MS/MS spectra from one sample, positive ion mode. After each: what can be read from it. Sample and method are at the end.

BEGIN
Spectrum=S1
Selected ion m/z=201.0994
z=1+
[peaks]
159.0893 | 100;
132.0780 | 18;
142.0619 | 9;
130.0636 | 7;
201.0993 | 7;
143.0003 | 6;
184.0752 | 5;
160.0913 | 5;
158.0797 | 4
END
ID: Composition C12H13N2O+; not identified further. May be an in-source fragment. Some main peaks are unassigned, so the spectrum may be mixed. It comes off at 1.5 min. Collision energy 14.

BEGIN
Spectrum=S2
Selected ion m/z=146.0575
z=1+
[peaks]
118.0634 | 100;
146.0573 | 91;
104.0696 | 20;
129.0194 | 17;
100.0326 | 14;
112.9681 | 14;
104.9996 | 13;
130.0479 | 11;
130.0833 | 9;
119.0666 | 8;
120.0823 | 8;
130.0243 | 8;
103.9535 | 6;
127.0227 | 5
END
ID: Precursor loses CO to 118.0634. Small ions: 118.0634 C8H8N+. It comes off at 1.8 min. Collision energy 9.

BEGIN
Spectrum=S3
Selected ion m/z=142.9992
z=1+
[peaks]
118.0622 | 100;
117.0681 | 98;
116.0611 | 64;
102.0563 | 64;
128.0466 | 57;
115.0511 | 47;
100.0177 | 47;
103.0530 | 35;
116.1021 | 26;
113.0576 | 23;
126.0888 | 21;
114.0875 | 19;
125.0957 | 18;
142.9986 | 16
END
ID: No confident match or formula. It comes off at 1.9 min. Collision energy 9.

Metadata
Species: Homo sapiens
Instrument: Agilent 6550 QTOF
Material: follicular fluid
Method: RPLC positive mode
This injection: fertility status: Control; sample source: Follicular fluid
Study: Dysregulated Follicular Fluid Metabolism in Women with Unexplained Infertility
